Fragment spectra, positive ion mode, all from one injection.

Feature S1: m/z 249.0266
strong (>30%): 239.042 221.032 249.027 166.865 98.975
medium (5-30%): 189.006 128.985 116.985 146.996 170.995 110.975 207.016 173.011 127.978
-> Likely calcium adduct ion: CaC7H13O7+. Observed at 53 s.

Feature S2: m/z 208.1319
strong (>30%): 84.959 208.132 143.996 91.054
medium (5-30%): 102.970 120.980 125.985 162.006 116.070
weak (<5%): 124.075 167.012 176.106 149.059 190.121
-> Composition C12H18NO2+; not identified further. Much of the strong signal is not assigned to this ion. Observed at 69 s.

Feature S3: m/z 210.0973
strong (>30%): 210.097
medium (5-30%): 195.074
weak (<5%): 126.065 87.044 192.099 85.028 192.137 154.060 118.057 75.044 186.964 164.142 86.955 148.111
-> Main product ions: 126.065 C5H8N3O+, 87.044 C4H7O2+, 85.028 C4H5O2+. Ion C8H12N5O2+, likely [M+H]+ of C8H11N5O2; structure open. Observed at 64 s.
Ranked candidates for C8H11N5O2 [M+H]+: 8-hydroxy-6-imino-1,3,9-trimethylpurin-2-one, Cn1c(=N)c2nc(O)n(C)c2n(C)c1=O (0.08); 2-amino-6-methoxy-7,9-dimethylpurin-8-one, COc1nc(N)nc2c1n(C)c(=O)n2C (0.06); 8-Aminocaffeine, Cn1c(=O)c2c(nc(N)n2C)n(C)c1=O (0.04); Cn1c(=O)c2c(nc(O)n2C)n(C)c1=N (in silico) (0.03); not listed (0.79)

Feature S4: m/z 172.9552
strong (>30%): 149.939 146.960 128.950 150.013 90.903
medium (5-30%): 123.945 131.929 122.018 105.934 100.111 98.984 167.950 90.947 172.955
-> Likely inorganic or metal-containing ion. Observed at 52 s.

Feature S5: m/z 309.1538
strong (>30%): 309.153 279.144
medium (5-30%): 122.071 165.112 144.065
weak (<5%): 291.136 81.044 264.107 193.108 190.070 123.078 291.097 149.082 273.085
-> Precursor loses CH2O to 279.144. Assigned ions: 279.144 C13H19N4O3+, 165.112 C8H13N4+, 122.071 C6H8N3+. Best ion formula, uncertain: C14H21N4O4+. Observed at 74 s.

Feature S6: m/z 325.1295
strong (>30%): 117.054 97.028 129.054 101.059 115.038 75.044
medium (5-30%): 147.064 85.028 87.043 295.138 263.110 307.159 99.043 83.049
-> Fragments with one fitting formula: 129.054 C6H9O3+, 117.054 C5H9O3+, 115.038 C5H7O3+, 101.059 C5H9O2+, 97.028 C5H5O2+. Ranked ion formulas (unconfirmed): C13H25O7S+, score 0.78. The first would be C13H24O7S as [M+H]+. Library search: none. Observed at 49 s.

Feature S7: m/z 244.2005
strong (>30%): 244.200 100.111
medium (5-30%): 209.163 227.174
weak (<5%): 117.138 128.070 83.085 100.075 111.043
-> Precursor loses NH3 to 227.174, H2O + NH3 to 209.163. Tentatively N'-(6-aminohexyl)hexanediamide, NCCCCCCNC(=O)CCCCC(N)=O (C12H25N3O2, [M+H]+). Observed at 53 s.
Ranked candidates for C12H25N3O2 [M+H]+: N'-(6-aminohexyl)hexanediamide, NCCCCCCNC(=O)CCCCC(N)=O (0.52); not listed (0.48)

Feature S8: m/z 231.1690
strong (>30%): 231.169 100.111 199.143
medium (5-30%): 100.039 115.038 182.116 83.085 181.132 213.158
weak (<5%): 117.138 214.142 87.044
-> Precursor loses H2O to 213.158, CH4O to 199.143. Tentatively methyl 4-(6-aminohexylamino)-4-oxobutanoate, COC(=O)CCC(=O)NCCCCCCN (C11H22N2O3, [M+H]+). Likely class: Fatty Acyls. Observed at 63 s.
Ranked candidates for C11H22N2O3 [M+H]+: methyl 4-(6-aminohexylamino)-4-oxobutanoate, COC(=O)CCC(=O)NCCCCCCN (0.56); 5-(6-aminohexylamino)-5-oxopentanoic acid, NCCCCCCNC(=O)CCCC(=O)O (0.06); not listed (0.38)

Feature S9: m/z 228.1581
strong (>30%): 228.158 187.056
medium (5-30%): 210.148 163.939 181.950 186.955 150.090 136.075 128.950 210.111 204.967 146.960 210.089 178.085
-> Precursor loses H2O to 210.148. Best ion formula, uncertain: C12H22NO3+. The call may need more than this one scan. Observed at 51 s.

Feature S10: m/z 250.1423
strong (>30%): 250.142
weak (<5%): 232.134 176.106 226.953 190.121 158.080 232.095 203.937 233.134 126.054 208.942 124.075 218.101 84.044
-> Precursor loses C2H4O2 to 190.121. Assigned ions: 190.121 C12H16NO+, 176.106 C11H14NO+, 158.080 C7H12NO3+, 126.054 C6H8NO2+. Best ion formula, uncertain: C14H20NO3+. Observed at 62 s.

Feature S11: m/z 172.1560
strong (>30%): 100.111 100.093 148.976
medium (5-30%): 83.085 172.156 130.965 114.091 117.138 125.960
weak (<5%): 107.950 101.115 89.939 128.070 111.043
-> Fragments with one fitting formula: 117.138 C6H17N2+, 114.091 C6H12NO+, 100.111 C6H14N+. Formula: undetermined. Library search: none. Observed at 55 s.

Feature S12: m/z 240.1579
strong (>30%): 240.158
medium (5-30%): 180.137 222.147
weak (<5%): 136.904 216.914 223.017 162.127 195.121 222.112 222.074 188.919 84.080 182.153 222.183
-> Precursor loses H2O to 222.147, C2H4O2 to 180.137. Fragment formulas: 222.147 C13H20NO2+, 182.153 C11H20NO+, 180.137 C11H18NO+, 162.127 C11H16N+, 84.080 C5H10N+. Best ion formula, uncertain: C13H22NO3+. Observed at 71 s.

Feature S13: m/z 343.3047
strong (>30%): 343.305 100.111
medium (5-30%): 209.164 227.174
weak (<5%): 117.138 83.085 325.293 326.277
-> Main product ions: 227.174 C12H23N2O2+, 117.138 C6H17N2+, 100.111 C6H14N+, 83.085 C6H11+. Tentatively N,N'-bis(6-aminohexyl)hexanediamide, NCCCCCCNC(=O)CCCCC(=O)NCCCCCCN (C18H38N4O2, [M+H]+). Observed at 56 s.
Ranked candidates for C18H38N4O2 [M+H]+: N,N'-bis(6-aminohexyl)hexanediamide, NCCCCCCNC(=O)CCCCC(=O)NCCCCCCN (0.58); not listed (0.42)

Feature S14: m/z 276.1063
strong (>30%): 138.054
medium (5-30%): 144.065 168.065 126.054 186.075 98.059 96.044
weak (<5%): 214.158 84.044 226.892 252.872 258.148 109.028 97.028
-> Precursor loses C5H8O4 to 144.065. Assigned ions: 144.065 C6H10NO3+, 138.054 C7H8NO2+. [M+H-H2O]+ of C11H19NO8, probably N-Acetylmuramic Acid, CC(=O)NC1C(O)OC(CO)C(O)C1OC(C)C(=O)O. Observed at 77 s.
Ranked candidates: N-Acetylmuramic Acid, CC(=O)NC1C(O)OC(CO)C(O)C1OC(C)C(=O)O as [M+H-H2O]+ (0.77); CC(O)=NC1C2OCC(O2)C(O)C1OC(C)C(=O)O as [M+H]+ (0.13); not listed (0.10)

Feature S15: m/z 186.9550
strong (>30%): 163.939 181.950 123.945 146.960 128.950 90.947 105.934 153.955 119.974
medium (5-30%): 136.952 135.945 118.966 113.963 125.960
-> Likely inorganic or metal-containing ion. Observed at 69 s.

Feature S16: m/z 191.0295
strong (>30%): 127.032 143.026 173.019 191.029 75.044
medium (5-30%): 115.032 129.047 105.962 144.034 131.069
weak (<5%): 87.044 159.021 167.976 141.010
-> Precursor loses H2O to 173.019, CH4S to 143.026. Ion C6H11N2OS2+, likely [M+H]+ of C6H10N2OS2; structure open. Observed at 62 s.

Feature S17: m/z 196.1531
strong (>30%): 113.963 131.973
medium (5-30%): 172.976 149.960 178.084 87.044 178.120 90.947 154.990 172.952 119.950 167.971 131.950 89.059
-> Best ion formula, uncertain: C8H22NO4+. The call may need more than this one scan. Observed at 58 s.

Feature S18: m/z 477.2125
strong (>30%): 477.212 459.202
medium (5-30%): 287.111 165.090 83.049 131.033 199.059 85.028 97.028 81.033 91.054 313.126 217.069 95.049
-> Precursor loses H2O to 459.202. Fragments with one fitting formula: 165.090 C10H13O2+, 131.033 C5H7O4+, 97.028 C5H5O2+, 85.028 C4H5O2+, 83.049 C5H7O+. Ranked ion formulas (unconfirmed): C22H39O7P2+, score 0.39; C22H37O9S+, score 0.12. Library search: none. Observed at 50 s.

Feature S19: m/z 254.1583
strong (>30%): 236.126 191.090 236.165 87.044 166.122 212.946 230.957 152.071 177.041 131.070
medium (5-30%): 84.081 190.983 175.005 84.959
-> Composition C10H24NO6+; not identified further. A better scan would help confirm this. Observed at 66 s.

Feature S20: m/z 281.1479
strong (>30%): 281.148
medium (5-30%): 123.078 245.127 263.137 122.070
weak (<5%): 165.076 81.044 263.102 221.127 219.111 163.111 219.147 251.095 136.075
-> Precursor loses H2O to 263.137, 2 H2O to 245.127. Composition C14H21N2O4+; not identified further. Observed at 69 s.

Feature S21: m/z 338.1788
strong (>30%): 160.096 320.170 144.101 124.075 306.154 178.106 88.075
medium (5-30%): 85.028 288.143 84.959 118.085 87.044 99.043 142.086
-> Ion C14H28NO8+, likely [M+H]+ of C14H27NO8; structure open. Likely class: Organooxygen compounds. A better scan would help confirm this. Observed at 53 s.

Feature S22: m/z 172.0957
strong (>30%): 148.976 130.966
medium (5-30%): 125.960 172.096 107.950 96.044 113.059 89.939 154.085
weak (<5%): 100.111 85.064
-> Best ion formula, uncertain: C8H14NO3+. Much of the strong signal is not assigned to this ion. Observed at 70 s.

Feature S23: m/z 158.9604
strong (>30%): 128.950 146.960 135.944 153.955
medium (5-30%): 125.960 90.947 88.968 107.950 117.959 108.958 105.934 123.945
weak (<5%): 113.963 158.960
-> Likely inorganic or metal-containing ion. Observed at 61 s.

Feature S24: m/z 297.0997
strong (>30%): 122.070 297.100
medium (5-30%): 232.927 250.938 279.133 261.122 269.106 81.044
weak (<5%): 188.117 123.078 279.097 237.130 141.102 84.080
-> Best ion formula, uncertain: C12H17N4O3S+. A better scan would help confirm this. Observed at 58 s.

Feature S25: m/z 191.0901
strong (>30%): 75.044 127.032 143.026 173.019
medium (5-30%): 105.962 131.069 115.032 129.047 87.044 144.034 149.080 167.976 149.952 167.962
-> Precursor loses C2H4O2 to 131.069. Main product ions: 131.069 C6H11O3+, 75.044 C3H7O2+. Best ion formula, uncertain: C8H15O5+. Much of the strong signal is not assigned to this ion. Observed at 64 s.

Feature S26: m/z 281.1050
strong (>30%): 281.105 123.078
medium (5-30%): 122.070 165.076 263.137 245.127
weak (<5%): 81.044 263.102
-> Fragment formulas: 165.076 C7H9N4O+, 122.070 C6H8N3+, 81.044 C4H5N2+. Tentatively Cc1ncc(Cn2c(C)c(CCO)sc2=O)c(N)n1 (C12H16N4O2S, [M+H]+). Observed at 65 s.
Ranked candidates for C12H16N4O2S [M+H]+: Cc1ncc(Cn2c(C)c(CCO)sc2=O)c(N)n1 (0.65); not listed (0.35)

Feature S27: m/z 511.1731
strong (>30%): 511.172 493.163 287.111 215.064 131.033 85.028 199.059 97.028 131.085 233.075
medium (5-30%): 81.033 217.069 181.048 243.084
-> Precursor loses H2O to 493.163. Ranked ion formulas (unconfirmed): C19H31N2O14+, score 0.87. If C19H31N2O14+: peaks explained: 493.163 C19H29N2O13+, 287.111 C13H19O7+, 215.064 C8H11N2O5+, 131.033 C5H7O4+. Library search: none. Observed at 59 s.

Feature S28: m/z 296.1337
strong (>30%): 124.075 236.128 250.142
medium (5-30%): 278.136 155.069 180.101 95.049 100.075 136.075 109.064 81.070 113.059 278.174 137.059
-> Fragments with one fitting formula: 113.059 C6H9O2+, 100.075 C5H10NO+, 95.049 C6H7O+, 81.070 C6H9+. Formula: undetermined. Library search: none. Observed at 57 s.

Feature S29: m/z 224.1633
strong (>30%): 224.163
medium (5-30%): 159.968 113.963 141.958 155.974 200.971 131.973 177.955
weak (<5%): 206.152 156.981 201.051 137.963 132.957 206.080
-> Precursor loses H2O to 206.152. Best ion formula, uncertain: C13H22NO2+. The call may need more than this one scan. Observed at 74 s.

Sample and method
Source given for the study: environmental samples
Acquired on: Q Exactive
Extract: PPL solid-phase extraction
Material: seawater dissolved organic matter
Setting: BEAST 2018 mesocosm experiment
Bloom: 3
Project: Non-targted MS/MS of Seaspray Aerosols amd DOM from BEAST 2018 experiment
